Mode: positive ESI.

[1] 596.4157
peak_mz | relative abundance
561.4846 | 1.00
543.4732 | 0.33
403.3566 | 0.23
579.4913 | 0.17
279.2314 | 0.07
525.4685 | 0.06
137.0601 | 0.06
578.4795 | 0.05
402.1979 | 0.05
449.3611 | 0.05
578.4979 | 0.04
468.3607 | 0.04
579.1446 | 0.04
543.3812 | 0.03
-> Ion formula probably C33H58NO8+. Some main peaks are unassigned, so the spectrum may be mixed. Retention 173 s.

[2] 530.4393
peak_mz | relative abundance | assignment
281.2478 | 1.00 | C18H33O2+
299.2577 | 0.46 | C18H35O3+
317.2671 | 0.45 | 
263.2367 | 0.28 | C18H31O+
495.4034 | 0.21 | C30H55O5+ (H2O + NH3 lost)
513.4077 | 0.20 | 
530.4388 | 0.16 | C30H60NO6+ precursor
245.2274 | 0.14 | C18H29+
161.1325 | 0.12 | C12H17+
279.2336 | 0.10 | C18H31O2+
197.1544 | 0.10 | C12H21O2+
477.3905 | 0.09 | 
179.1407 | 0.09 | 
441.3789 | 0.06 | 
-> Likely formula C30H56O6 ([M+NH4]+, ion C30H60NO6+). (p = 0.84). Retention 78 s.

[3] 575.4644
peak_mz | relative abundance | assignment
575.4645 | 1.00 | C36H63O5+ precursor
557.4542 | 0.51 | C36H61O4+ (H2O lost)
403.3575 | 0.17 | C27H47O2+
539.4448 | 0.13 | C36H59O3+ (2 H2O lost)
461.3563 | 0.11 | 
389.3350 | 0.07 | 
459.3886 | 0.06 | 
291.2340 | 0.05 | C19H31O2+
279.2340 | 0.04 | C18H31O2+
475.3798 | 0.03 | C30H51O4+
529.4675 | 0.03 | 
515.3326 | 0.03 | 
425.3591 | 0.03 | 
371.3408 | 0.03 | 
-> Ion formula probably C36H63O5+. This scan alone may not settle the call. (p = 0.76). Retention 164 s.

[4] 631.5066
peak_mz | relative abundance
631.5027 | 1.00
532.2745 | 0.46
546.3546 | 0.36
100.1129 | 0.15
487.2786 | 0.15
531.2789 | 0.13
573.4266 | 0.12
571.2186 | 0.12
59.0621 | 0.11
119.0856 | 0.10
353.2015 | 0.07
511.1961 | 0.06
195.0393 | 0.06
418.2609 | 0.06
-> Low-mass fragments fit 119.0856 C9H11+, 100.1129 C6H14N+. Retention 140 s.

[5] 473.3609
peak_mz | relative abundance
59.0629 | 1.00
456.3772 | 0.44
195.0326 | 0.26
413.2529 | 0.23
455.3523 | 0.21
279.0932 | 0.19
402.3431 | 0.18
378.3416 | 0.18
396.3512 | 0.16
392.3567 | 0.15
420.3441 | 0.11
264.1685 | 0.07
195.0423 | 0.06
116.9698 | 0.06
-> Losses from the precursor: H2O to 455.3523. Retention 80 s.

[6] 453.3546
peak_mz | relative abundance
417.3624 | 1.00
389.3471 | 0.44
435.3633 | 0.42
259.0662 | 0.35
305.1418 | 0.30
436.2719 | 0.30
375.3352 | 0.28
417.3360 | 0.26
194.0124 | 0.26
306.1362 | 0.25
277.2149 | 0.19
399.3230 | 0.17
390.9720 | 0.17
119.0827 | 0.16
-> Losses from the precursor: 2 H2O to 417.3360, 3 H2O to 399.3230. Retention 77 s.

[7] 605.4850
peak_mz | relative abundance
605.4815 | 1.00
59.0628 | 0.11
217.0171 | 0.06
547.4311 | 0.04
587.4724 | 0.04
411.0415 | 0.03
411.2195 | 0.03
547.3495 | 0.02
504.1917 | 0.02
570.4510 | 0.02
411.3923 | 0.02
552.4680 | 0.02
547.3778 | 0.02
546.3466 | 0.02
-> Losses from the precursor: H2O + NH3 to 570.4510. Retention 139 s.

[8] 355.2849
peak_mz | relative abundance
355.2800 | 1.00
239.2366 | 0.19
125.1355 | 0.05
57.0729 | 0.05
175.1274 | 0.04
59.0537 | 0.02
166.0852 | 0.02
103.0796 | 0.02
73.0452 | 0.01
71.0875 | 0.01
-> Tentative formulas, best first: C21H39O4+ (score 0.11, explains 25%). Retention 197 s.

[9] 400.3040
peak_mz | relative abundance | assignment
383.2803 | 1.00 | C22H39O5+ (NH3 lost)
271.1513 | 0.68 | 
400.3059 | 0.38 | C22H42NO5+ precursor
165.0915 | 0.14 | C10H13O2+
119.0869 | 0.12 | 
121.0651 | 0.12 | C8H9O+
199.0742 | 0.10 | 
209.1214 | 0.08 | 
300.1657 | 0.08 | 
299.1499 | 0.06 | 
57.0746 | 0.06 | 
59.0616 | 0.06 | 
136.0840 | 0.05 | 
253.1430 | 0.05 | 
-> Ion formula probably C22H42NO5+. This scan alone may not settle the call. (p = 0.81). Retention 77 s.

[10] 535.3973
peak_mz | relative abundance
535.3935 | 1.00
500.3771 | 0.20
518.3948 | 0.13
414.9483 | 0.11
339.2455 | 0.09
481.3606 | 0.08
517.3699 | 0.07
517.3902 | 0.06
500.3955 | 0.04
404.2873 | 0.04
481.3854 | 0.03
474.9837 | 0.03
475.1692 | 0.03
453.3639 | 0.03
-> Losses from the precursor: H2O to 517.3902. Retention 68 s.

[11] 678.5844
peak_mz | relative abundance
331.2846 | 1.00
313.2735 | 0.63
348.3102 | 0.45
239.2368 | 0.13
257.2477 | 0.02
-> Tentative formulas, best first: C38H80NO8+ (score 0.11, explains 100%). Retention 170 s.

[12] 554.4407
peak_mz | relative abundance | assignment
519.4037 | 1.00 | C32H55O5+ (H2O + NH3 lost)
537.4124 | 0.61 | 
501.3926 | 0.51 | C32H53O4+ (2 H2O + NH3 lost)
554.4401 | 0.37 | C32H60NO6+ precursor
465.3753 | 0.15 | C32H49O2+ (H11NO4 lost)
483.3902 | 0.14 | 
405.2969 | 0.14 | 
345.2730 | 0.09 | 
389.3444 | 0.08 | C26H45O2+
221.1518 | 0.08 | 
223.1678 | 0.07 | 
391.2760 | 0.06 | 
371.2968 | 0.06 | 
405.3557 | 0.06 | C23H49O5+
-> Ion formula probably C32H60NO6+. (p = 0.59). Retention 61 s.
Possible structures for C32H56O6 [M+NH4]+ (probability): 2,3-bis(2-oxotetradecyl)but-2-enedioic acid, CCCCCCCCCCCCC(=O)CC(C(=O)O)=C(CC(=O)CCCCCCCCCCCC)C(=O)O (6%) | CCCCCCC1CC(C2CCC(C(=O)O)C(O)C2)C(CCCCCC)CC1C1CCC(C(=O)O)C(O)C1 (4%) | something else (90%)

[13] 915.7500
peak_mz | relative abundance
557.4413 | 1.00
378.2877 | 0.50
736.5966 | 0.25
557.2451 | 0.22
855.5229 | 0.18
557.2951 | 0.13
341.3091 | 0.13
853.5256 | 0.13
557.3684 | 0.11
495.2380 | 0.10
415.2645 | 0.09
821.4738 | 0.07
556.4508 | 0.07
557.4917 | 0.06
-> Ion formula probably C52H104N2O8P+. Retention 232 s.

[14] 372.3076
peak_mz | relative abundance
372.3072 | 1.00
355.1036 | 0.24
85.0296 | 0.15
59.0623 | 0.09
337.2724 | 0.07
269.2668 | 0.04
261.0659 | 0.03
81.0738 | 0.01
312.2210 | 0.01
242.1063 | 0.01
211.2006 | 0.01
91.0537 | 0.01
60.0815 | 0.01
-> Losses from the precursor: H2O + NH3 to 337.2724. Low-mass fragments fit 85.0296 C4H5O2+. Often a marker: 85.0296 (the acylcarnitine marker); isomers are possible. Retention 67 s.

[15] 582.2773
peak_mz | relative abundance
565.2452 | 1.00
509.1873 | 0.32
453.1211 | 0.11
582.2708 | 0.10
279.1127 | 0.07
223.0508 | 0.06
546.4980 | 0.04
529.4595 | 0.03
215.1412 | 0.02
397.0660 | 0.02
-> Ion formula probably C29H46NO7P2+. Retention 214 s.

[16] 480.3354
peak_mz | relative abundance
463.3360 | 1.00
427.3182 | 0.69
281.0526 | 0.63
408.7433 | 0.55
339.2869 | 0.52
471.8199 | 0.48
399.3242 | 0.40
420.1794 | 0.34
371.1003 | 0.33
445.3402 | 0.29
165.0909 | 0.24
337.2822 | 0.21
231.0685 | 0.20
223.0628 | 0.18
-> No confident match or formula. Retention 77 s.

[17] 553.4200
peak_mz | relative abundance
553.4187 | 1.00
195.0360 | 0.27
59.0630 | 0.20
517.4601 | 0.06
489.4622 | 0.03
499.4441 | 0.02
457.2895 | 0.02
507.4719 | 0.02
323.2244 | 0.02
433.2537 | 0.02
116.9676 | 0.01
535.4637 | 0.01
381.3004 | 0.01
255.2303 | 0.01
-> Ion formula probably C31H57N2O6+. Another ion of the same compound would help confirm this. Retention 240 s.

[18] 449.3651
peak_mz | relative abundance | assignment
449.3624 | 1.00 | C28H49O4+ precursor
403.3568 | 0.43 | C27H47O2+ (CH2O2 lost)
431.3525 | 0.37 | C28H47O3+ (H2O lost)
413.3394 | 0.37 | 
389.3466 | 0.18 | 
319.2579 | 0.10 | 
279.2415 | 0.09 | 
367.3282 | 0.07 | 
59.0654 | 0.06 | 
133.1012 | 0.05 | C10H13+
159.1183 | 0.04 | C12H15+
301.2513 | 0.03 | C21H33O+
291.2225 | 0.03 | 
228.1960 | 0.03 | 
-> Ion formula probably C28H49O4+. This scan alone may not settle the call. (p = 0.72). Retention 126 s.
Possible structures for C28H48O4 [M+H]+ (probability): Typhasterol, CC(C)C(C)C(O)C(O)C(C)C1CCC2C3CC(=O)C4CC(O)CCC4(C)C3CCC12C (21%) | CCCCOC(=O)CCC(C)C1CCC2C3C(O)CC4CC(O)CCC4(C)C3CCC12C (6%) | CCCC1C(O)C2C3CCC(C(C)CCC(=O)OC)C3(C)CCC2C2(C)CCC(O)CC12 (3%) | CCOC(=O)CCC(C)C1CCC2C3C(O)C(CC)C4CC(O)CCC4(C)C3CCC12C (3%) | something else (67%)

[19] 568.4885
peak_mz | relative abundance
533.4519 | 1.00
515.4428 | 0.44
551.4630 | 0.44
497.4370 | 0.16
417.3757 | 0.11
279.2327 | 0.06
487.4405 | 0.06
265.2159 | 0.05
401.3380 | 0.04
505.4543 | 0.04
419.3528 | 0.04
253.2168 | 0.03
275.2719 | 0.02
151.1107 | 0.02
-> Losses from the precursor: NH3 to 551.4630, H2O + NH3 to 533.4519. Retention 187 s.

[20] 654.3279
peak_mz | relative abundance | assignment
637.3027 | 1.00 | C33H51O8P2+ (NH3 lost)
581.2411 | 0.41 | C29H43O8P2+ (C4H11N lost)
525.1795 | 0.15 | C25H35O8P2+
654.3298 | 0.14 | C33H54NO8P2+ precursor
393.0868 | 0.05 | C15H23O8P2+
337.0244 | 0.04 | C11H15O8P2+
469.1175 | 0.03 | 
-> Tentatively CC(C)(C)c1ccc(OP2(=O)OCC3(CO2)COP(=O)(Oc2ccc(C(C)(C)C)cc2C(C)(C)C)OC3)c(C(C)(C)C)c1 (C33H50O8P2, [M+NH4]+). (p = 0.63). Retention 160 s.
Possible structures for C33H50O8P2 [M+NH4]+ (probability): CC(C)(C)c1ccc(OP2(=O)OCC3(CO2)COP(=O)(Oc2ccc(C(C)(C)C)cc2C(C)(C)C)OC3)c(C(C)(C)C)c1 (63%) | something else (37%)

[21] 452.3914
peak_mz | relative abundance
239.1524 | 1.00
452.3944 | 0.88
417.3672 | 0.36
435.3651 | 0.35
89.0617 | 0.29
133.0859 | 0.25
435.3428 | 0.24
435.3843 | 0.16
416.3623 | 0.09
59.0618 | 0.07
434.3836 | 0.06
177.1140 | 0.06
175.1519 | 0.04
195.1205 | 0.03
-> Ion formula probably C24H54NO6+. This scan alone may not settle the call. Retention 182 s.

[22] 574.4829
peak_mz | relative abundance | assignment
557.4584 | 1.00 | C36H61O4+ (NH3 lost)
539.4404 | 0.27 | 
277.2178 | 0.21 | C18H29O2+
279.2320 | 0.15 | C18H31O2+
556.4385 | 0.10 | 
515.3141 | 0.06 | 
459.3478 | 0.05 | C29H47O4+
441.3355 | 0.04 | 
460.3687 | 0.04 | 
369.3202 | 0.04 | 
149.1358 | 0.03 | 
195.0362 | 0.03 | 
521.4214 | 0.03 | 
521.4431 | 0.03 | 
-> Ion formula probably C36H64NO4+. (p = 0.70). Retention 213 s.
Possible structures for C36H60O4 [M+NH4]+ (probability): CCC=CCC=CCC=CCCCCCCCC(=O)OC(CCCCCCC=CCC=CCCCCC)C(=O)O (6%) | something else (94%)

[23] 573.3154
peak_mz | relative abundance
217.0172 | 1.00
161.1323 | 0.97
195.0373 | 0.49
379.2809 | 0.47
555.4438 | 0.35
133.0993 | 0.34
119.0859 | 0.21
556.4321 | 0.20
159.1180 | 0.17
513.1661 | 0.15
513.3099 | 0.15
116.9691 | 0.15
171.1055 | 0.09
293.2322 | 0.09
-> Low-mass fragments fit 161.1323 C12H17+, 159.1180 C12H15+, 119.0859 C9H11+. Retention 191 s.

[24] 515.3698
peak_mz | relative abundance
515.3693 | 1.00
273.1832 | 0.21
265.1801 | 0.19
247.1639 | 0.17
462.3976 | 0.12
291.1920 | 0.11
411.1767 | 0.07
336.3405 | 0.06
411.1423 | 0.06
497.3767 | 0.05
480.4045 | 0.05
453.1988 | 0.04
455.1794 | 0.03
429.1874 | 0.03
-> Ion formula probably C30H52NaO5+. This scan alone may not settle the call. Retention 144 s.

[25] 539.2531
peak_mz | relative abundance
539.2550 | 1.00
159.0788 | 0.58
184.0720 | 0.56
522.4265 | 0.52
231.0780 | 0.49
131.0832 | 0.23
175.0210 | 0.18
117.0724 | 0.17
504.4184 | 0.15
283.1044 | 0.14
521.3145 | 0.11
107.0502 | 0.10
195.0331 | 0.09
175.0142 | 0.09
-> Low-mass fragments fit 107.0502 C7H7O+. Retention 182 s.

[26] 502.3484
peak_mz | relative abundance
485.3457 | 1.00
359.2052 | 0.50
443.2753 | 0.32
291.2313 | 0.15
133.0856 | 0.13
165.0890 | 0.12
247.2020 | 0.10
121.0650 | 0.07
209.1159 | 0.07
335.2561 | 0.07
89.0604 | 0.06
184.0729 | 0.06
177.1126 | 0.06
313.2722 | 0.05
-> Losses from the precursor: C3H9N to 443.2753. Low-mass fragments fit 89.0604 C4H9O2+. Retention 100 s.

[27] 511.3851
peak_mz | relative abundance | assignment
184.0735 | 1.00 | C5H15NO4P+
493.3476 | 0.49 | 
185.0767 | 0.29 | 
104.1076 | 0.23 | C5H14NO+
105.1106 | 0.07 | 
124.9999 | 0.06 | C2H6O4P+
328.2946 | 0.05 | 
86.0977 | 0.04 | C5H12N+
509.7217 | 0.03 | 
434.2708 | 0.02 | 
166.0622 | 0.02 | 
-> Likely formula C25H52NO6P ([M+NH4]+, ion C25H56N2O6P+). (p = 0.75). Retention 128 s.

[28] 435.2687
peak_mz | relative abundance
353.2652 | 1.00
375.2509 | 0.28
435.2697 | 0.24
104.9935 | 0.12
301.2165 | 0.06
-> Losses from the precursor: C2H4O2 to 375.2509. Tentative formulas, best first: C20H39N2O8+ (score 0.16, explains 81%). Retention 172 s.

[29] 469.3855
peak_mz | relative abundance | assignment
469.3892 | 1.00 | C28H53O5+ precursor
433.3668 | 0.85 | C28H49O3+ (2 H2O lost)
415.3568 | 0.80 | C28H47O2+ (3 H2O lost)
291.2310 | 0.19 | 
397.3466 | 0.14 | C28H45O+ (H8O4 lost)
451.3782 | 0.14 | C28H51O4+ (H2O lost)
367.3540 | 0.13 | 
349.3423 | 0.07 | 
275.2773 | 0.07 | 
405.3707 | 0.06 | 
331.3359 | 0.06 | C24H43+
327.2526 | 0.06 | C19H35O4+
263.2385 | 0.05 | C18H31O+
85.0298 | 0.04 | 
-> Likely formula C28H52O5 ([M+H]+, ion C28H53O5+). (p = 0.86). Retention 88 s.

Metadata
Species: Homo sapiens
Method: positive mode QTOF
Material: fasted plasma
Clinical group: bipolar disorder (type I)
Title: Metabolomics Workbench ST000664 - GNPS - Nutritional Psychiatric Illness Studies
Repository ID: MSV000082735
